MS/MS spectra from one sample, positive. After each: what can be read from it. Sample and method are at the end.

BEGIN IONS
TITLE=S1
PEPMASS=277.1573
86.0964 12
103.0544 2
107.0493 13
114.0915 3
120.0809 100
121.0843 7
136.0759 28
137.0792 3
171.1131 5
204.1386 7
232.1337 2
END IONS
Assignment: [M+H]+ of C15H20N2O3; a weak lead is Cyclo(Tyr-Leu), CC(C)CC1NC(=O)C(Cc2ccc(O)cc2)NC1=O or something close to it. Observed at 890 s.
Annotated peaks: 86.0964 C5H12N+; 107.0493 C7H7O+; 120.0809 C8H10N+; 136.0759 C8H10NO+; 171.1131 C8H15N2O2+; 204.1386 C13H18NO+ (C2H3NO2 lost)
Candidates for C15H20N2O3 [M+H]+, with the chance of each: Cyclo(Tyr-Leu), CC(C)CC1NC(=O)C(Cc2ccc(O)cc2)NC1=O: 0.50; CCC(C)C1NC(=O)C(Cc2ccc(O)cc2)NC1=O: 0.09; other: 0.41

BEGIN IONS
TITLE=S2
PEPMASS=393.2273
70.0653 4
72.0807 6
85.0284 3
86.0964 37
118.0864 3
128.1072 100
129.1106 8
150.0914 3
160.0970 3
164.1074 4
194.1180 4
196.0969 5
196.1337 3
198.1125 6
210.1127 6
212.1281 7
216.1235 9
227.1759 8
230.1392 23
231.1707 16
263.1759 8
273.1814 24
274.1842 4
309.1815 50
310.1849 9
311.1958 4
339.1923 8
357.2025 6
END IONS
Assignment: Best ion formula, uncertain: C17H33N2O8+. Observed at 842 s.
Annotated peaks: 72.0807 C4H10N+; 86.0964 C5H12N+; 128.1072 C7H14NO+; 164.1074 C10H14NO+; 196.0969 C10H14NO3+; 198.1125 C10H16NO3+; 210.1127 C11H16NO3+; 212.1281 C11H18NO3+; 216.1235 C10H18NO4+; 227.1759 C12H23N2O2+; 230.1392 C11H20NO4+; 231.1707 C11H23N2O3+; 263.1759 C15H23N2O2+; 273.1814 C13H25N2O4+; 309.1815 C16H25N2O4+ (CH8O4 lost); 339.1923 C17H27N2O5+ (3 H2O lost); 357.2025 C17H29N2O6+ (2 H2O lost)

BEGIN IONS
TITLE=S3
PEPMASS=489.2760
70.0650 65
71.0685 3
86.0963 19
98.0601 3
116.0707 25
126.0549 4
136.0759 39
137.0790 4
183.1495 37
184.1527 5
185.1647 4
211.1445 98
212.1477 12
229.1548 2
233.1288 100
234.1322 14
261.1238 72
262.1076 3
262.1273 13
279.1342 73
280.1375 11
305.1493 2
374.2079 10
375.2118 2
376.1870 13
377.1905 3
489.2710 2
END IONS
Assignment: [M+H]+ of C25H36N4O6; a weak lead is CC(C)CC(N)C(=O)N1CCCC1C(=O)NC(Cc1ccc(O)cc1)C(=O)N1CCCC1C(=O)O or something close to it. Likely class: Polypeptides. Observed at 832 s.
Annotated peaks: 70.0650 C4H8N+; 86.0963 C5H12N+; 116.0707 C5H10NO2+; 126.0549 C6H8NO2+; 136.0759 C8H10NO+; 183.1495 C10H19N2O+; 211.1445 C11H19N2O2+; 233.1288 C13H17N2O2+; 261.1238 C14H17N2O3+; 279.1342 C14H19N2O4+; 374.2079 C20H28N3O4+; 376.1870 C19H26N3O5+; 489.2710 C25H37N4O6+ (precursor)
Candidates for C25H36N4O6 [M+H]+, with the chance of each: CC(C)CC(N)C(=O)N1CCCC1C(=O)NC(Cc1ccc(O)cc1)C(=O)N1CCCC1C(=O)O: 0.34; CCC(C)C(N)C(=O)N1CCCC1C(=O)NC(Cc1ccc(O)cc1)C(=O)N1CCCC1C(=O)O (in silico): 0.06; other: 0.60

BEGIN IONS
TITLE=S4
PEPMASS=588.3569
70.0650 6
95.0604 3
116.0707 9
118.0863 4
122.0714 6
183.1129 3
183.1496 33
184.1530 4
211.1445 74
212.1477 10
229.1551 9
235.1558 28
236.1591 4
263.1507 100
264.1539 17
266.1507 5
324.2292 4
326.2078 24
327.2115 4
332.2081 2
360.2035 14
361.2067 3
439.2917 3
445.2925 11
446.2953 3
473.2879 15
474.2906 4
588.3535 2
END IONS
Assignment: Best ion formula, uncertain: C29H46N7O6+. Observed at 840 s.
Annotated peaks: 70.0650 C4H8N+; 116.0707 C5H10NO2+; 118.0863 C5H12NO2+; 122.0714 C6H8N3+; 183.1496 C10H19N2O+; 211.1445 C11H19N2O2+; 229.1551 C11H21N2O3+; 235.1558 C12H19N4O+; 263.1507 C13H19N4O2+; 266.1507 C13H20N3O3+; 326.2078 C16H28N3O4+; 360.2035 C18H26N5O3+; 445.2925 C23H37N6O3+; 473.2879 C24H37N6O4+; 588.3535 C29H46N7O6+ (precursor)

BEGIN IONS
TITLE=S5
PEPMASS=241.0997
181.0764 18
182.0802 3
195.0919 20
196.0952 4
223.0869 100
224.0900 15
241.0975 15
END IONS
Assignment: Tentatively O=C(O)CCc1nccc2c1[nH]c1ccccc12 (C14H12N2O2, [M+H]+). Observed at 892 s.
Annotated peaks: 181.0764 C12H9N2+ (C2H4O2 lost); 195.0919 C13H11N2+ (CH2O2 lost); 223.0869 C14H11N2O+ (H2O lost); 241.0975 C14H13N2O2+ (precursor)
Candidates for C14H12N2O2 [M+H]+, with the chance of each: O=C(O)CCc1nccc2c1[nH]c1ccccc12: 0.52; 1-[3-(hydroxymethyl)-9H-pyrido[3,4-b]indol-1-yl]ethanone, CC(=O)c1nc(CO)cc2c1[nH]c1ccccc12: 0.08; 3-(5H-pyrido[4,3-b]indol-6-yl)propanoic acid, O=C(O)CCc1cccc2c1[nH]c1ccncc12: 0.03; other: 0.37

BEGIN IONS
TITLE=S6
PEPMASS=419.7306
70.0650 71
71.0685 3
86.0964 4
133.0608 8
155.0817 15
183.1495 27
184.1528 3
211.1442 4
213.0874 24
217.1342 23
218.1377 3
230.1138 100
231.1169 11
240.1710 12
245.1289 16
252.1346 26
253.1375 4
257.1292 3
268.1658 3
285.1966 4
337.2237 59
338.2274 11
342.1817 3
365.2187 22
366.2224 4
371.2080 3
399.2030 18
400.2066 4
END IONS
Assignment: Small ions: 155.0817 C7H11N2O2+, 70.0650 C4H8N+. Possible markers: 70.0650 (proline immonium). Observed at 899 s.

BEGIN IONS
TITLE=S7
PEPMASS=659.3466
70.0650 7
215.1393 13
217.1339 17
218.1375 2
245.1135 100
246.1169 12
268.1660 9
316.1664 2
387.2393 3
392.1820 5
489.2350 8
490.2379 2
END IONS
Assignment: Likely CC(NC(=O)C(N)C(C)C)C(=O)N1CCCC1C(=O)NC(Cc1ccccc1)C(=O)N1CCCC1C(=O)NC(CCC(=O)O)C(=O)O or a close isomer (C32H46N6O9, [M+H]+). Likely class: Carboxylic acids and derivatives. Observed at 849 s.
Annotated peaks: 70.0650 C4H8N+; 215.1393 C10H19N2O3+; 217.1339 C13H17N2O+; 245.1135 C10H17N2O5+; 268.1660 C13H22N3O3+; 392.1820 C19H26N3O6+; 489.2350 C24H33N4O7+
Candidates for C32H46N6O9 [M+H]+, with the chance of each: CC(NC(=O)C(N)C(C)C)C(=O)N1CCCC1C(=O)NC(Cc1ccccc1)C(=O)N1CCCC1C(=O)NC(CCC(=O)O)C(=O)O: 0.79; other: 0.21

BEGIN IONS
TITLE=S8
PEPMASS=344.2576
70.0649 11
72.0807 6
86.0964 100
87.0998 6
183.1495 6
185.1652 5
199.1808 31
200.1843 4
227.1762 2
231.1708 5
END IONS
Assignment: [M+H]+ of C17H33N3O4; a weak lead is Leu-Ile-Val, CCC(C)C(NC(=O)C(N)CC(C)C)C(=O)NC(C(=O)O)C(C)C or something close to it. Observed at 889 s.
Annotated peaks: 70.0649 C4H8N+; 72.0807 C4H10N+; 86.0964 C5H12N+; 183.1495 C10H19N2O+; 185.1652 C10H21N2O+; 199.1808 C11H23N2O+; 231.1708 C11H23N2O3+
Candidates for C17H33N3O4 [M+H]+, with the chance of each: Ile-Ile-Val, CCC(C)C(N)C(=O)NC(C(=O)NC(C(=O)O)C(C)C)C(C)CC: 0.08; Leu-Ile-Val, CCC(C)C(NC(=O)C(N)CC(C)C)C(=O)NC(C(=O)O)C(C)C: 0.07; Ile-Leu-Val, CCC(C)C(N)C(=O)NC(CC(C)C)C(=O)NC(C(=O)O)C(C)C: 0.06; Leu-Leu-Val, CC(C)CC(N)C(=O)NC(CC(C)C)C(=O)NC(C(=O)O)C(C)C: 0.04; other: 0.75

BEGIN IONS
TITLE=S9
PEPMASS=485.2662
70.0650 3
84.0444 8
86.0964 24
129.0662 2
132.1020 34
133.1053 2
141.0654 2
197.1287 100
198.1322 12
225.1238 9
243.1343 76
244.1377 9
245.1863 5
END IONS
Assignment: Best ion formula, uncertain: C22H37N4O8+. Likely class: Carboxylic acids and derivatives. Observed at 872 s.
Annotated peaks: 84.0444 C4H6NO+; 86.0964 C5H12N+; 132.1020 C6H14NO2+; 197.1287 C10H17N2O2+; 225.1238 C11H17N2O3+; 243.1343 C11H19N2O4+; 245.1863 C12H25N2O3+

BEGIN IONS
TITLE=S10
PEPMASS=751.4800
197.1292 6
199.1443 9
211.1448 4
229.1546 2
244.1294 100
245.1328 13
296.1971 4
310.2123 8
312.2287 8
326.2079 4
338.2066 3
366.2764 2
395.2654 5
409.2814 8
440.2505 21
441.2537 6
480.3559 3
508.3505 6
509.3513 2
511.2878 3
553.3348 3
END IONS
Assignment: C36H63N8O9+; most likely C36H62N8O9 as [M+H]+. No structure assigned. Likely class: Carboxylic acids and derivatives. Observed at 882 s.
Annotated peaks: 197.1292 C10H17N2O2+; 199.1443 C10H19N2O2+; 211.1448 C11H19N2O2+; 244.1294 C10H18N3O4+; 296.1971 C15H26N3O3+; 310.2123 C16H28N3O3+; 312.2287 C16H30N3O3+; 440.2505 C20H34N5O6+

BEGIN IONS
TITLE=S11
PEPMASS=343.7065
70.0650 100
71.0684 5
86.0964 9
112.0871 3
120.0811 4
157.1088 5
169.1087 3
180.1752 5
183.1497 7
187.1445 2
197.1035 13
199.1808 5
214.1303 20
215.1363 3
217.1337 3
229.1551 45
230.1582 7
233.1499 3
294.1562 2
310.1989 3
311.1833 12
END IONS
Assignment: Small ions: 86.0964 C5H12N+, 70.0650 C4H8N+. Possible markers: 70.0650 (proline immonium). Observed at 871 s.

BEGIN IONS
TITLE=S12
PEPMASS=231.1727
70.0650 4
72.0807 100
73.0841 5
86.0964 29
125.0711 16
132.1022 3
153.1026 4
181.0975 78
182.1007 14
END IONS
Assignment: [M+H]+ of C11H22N2O3; a weak lead is ValylIsoleucine, CCC(C)C(NC(=O)C(N)C(C)C)C(=O)O or something close to it. Likely class: Carboxylic acids and derivatives. Observed at 856 s.
Annotated peaks: 70.0650 C4H8N+; 72.0807 C4H10N+; 86.0964 C5H12N+; 125.0711 C6H9N2O+; 153.1026 C8H13N2O+ (C3H10O2 lost)

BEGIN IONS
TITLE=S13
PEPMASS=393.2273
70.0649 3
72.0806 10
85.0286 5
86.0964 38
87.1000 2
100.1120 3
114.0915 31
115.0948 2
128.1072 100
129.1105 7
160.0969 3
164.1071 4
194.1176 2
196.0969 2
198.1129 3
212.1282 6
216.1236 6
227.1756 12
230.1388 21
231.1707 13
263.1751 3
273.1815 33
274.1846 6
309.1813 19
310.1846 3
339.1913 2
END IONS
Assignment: C17H33N2O8+; most likely C17H32N2O8 as [M+H]+. No structure assigned. Likely class: Carboxylic acids and derivatives. Observed at 871 s.
Annotated peaks: 72.0806 C4H10N+; 85.0286 C4H5O2+; 86.0964 C5H12N+; 114.0915 C6H12NO+; 128.1072 C7H14NO+; 212.1282 C11H18NO3+; 216.1236 C10H18NO4+; 227.1756 C12H23N2O2+; 230.1388 C11H20NO4+; 231.1707 C11H23N2O3+; 273.1815 C13H25N2O4+; 309.1813 C16H25N2O4+ (CH8O4 lost)

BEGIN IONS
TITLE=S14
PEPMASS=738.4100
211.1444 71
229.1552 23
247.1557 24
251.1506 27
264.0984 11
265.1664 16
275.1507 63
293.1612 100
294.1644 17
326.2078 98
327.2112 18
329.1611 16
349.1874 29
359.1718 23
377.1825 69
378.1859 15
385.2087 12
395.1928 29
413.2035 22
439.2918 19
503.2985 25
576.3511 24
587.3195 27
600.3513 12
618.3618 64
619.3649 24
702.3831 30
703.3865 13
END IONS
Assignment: C34H56N7O11+; most likely C34H55N7O11 as [M+H]+. No structure assigned. Observed at 889 s.
Annotated peaks: 211.1444 C11H19N2O2+; 229.1552 C11H21N2O3+; 247.1557 C13H19N4O+; 251.1506 C12H19N4O2+; 264.0984 C12H14N3O4+; 265.1664 C13H21N4O2+; 275.1507 C14H19N4O2+; 293.1612 C14H21N4O3+; 326.2078 C16H28N3O4+; 576.3511 C28H46N7O6+; 702.3831 C34H52N7O9+ (2 H2O lost)

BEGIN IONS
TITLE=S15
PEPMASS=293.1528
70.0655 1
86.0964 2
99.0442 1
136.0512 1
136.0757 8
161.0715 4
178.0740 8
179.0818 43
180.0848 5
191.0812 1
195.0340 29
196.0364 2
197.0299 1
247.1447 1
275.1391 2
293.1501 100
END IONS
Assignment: Best ion formula, uncertain: C15H21N2O4+. Observed at 873 s.
Annotated peaks: 136.0757 C8H10NO+; 161.0715 C9H9N2O+; 178.0740 C9H10N2O2+•; 179.0818 C9H11N2O2+; 275.1391 C15H19N2O3+ (H2O lost); 293.1501 C15H21N2O4+ (precursor)

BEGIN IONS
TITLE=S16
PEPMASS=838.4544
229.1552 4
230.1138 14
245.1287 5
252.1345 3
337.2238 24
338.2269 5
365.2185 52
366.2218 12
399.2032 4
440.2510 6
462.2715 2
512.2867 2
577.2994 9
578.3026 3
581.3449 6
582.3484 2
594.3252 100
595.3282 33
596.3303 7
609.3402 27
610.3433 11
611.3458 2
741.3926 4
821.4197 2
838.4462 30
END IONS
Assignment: [M+H]+ of C41H59N9O10; a weak lead is CCC(C)C(NC(=O)C1CCCN1C(=O)CNC(=O)C1CCCN1C(=O)C(Cc1ccccc1)NC(=O)C1CCCN1)C(=O)N1CCCC1C(=O)NC(CC(N)=O)C(=O)O or something close to it. Likely class: Peptidomimetics. Observed at 891 s.
Annotated peaks: 230.1138 C9H16N3O4+; 245.1287 C14H17N2O2+; 594.3252 C27H44N7O8+; 838.4462 C41H60N9O10+ (precursor)
Candidates for C41H59N9O10 [M+H]+, with the chance of each: CCC(C)C(NC(=O)C1CCCN1C(=O)CNC(=O)C1CCCN1C(=O)C(Cc1ccccc1)NC(=O)C1CCCN1)C(=O)N1CCCC1C(=O)NC(CC(N)=O)C(=O)O: 0.32; CC(C)CC(NC(=O)C1CCCN1C(=O)CNC(=O)C1CCCN1C(=O)C(Cc1ccccc1)NC(=O)C1CCCN1)C(=O)N1CCCC1C(=O)NC(CC(N)=O)C(=O)O (in silico): 0.05; other: 0.63

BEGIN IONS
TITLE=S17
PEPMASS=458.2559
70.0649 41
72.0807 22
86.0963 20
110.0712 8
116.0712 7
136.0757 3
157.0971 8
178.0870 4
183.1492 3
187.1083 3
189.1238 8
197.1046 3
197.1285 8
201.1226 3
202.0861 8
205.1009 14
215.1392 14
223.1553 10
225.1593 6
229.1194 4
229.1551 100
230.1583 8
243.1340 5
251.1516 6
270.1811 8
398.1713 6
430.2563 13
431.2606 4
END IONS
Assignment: Losses from the precursor: CO to 430.2563. Small ions: 157.0971 C7H13N2O2+, 116.0712 C5H10NO2+, 110.0712 C5H8N3+, 86.0963 C5H12N+, 72.0807 C4H10N+, 70.0649 C4H8N+. Possible markers: 86.0963 (leucine or isoleucine immonium), 70.0649 (proline immonium). Observed at 868 s.

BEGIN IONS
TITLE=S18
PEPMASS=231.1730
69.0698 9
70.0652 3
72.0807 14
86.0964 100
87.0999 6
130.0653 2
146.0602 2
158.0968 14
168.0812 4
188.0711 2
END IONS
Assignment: [M+H]+ of C11H22N2O3; a weak lead is H-Ile-Val-OH, CCC(C)C(N)C(=O)NC(C(=O)O)C(C)C or something close to it. Likely class: Carboxylic acids and derivatives. Observed at 830 s.
Annotated peaks: 69.0698 C5H9+; 72.0807 C4H10N+; 86.0964 C5H12N+
Candidates for C11H22N2O3 [M+H]+, with the chance of each: H-Ile-Val-OH, CCC(C)C(N)C(=O)NC(C(=O)O)C(C)C: 0.30; Leucylvaline, CC(C)CC(N)C(=O)NC(C(=O)O)C(C)C: 0.06; other: 0.64

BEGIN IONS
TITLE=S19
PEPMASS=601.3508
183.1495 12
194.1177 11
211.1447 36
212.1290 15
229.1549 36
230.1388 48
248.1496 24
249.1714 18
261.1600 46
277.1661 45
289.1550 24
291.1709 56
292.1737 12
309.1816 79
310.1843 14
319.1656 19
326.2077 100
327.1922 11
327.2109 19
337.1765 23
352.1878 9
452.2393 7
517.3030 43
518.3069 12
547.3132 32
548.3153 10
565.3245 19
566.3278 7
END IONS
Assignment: C28H49N4O10+; most likely C28H48N4O10 as [M+H]+. No structure assigned. Observed at 862 s.
Annotated peaks: 183.1495 C10H19N2O+; 194.1177 C11H16NO2+; 211.1447 C11H19N2O2+; 212.1290 C11H18NO3+; 229.1549 C11H21N2O3+; 230.1388 C11H20NO4+; 248.1496 C11H22NO5+; 249.1714 C13H21N4O+; 261.1600 C15H21N2O2+; 277.1661 C14H21N4O2+; 289.1550 C16H21N2O3+; 291.1709 C16H23N2O3+; 309.1816 C16H25N2O4+; 319.1656 C17H23N2O4+; 326.2077 C16H28N3O4+; 327.1922 C16H27N2O5+; 337.1765 C17H25N2O5+; 352.1878 C17H26N3O5+; 452.2393 C22H34N3O7+; 547.3132 C28H43N4O7+ (3 H2O lost); 565.3245 C28H45N4O8+ (2 H2O lost)

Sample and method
Acquired on: maXis
Preparation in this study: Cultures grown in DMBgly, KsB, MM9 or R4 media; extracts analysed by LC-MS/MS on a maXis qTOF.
Sample: medium: MM9; run type: medium control
Study: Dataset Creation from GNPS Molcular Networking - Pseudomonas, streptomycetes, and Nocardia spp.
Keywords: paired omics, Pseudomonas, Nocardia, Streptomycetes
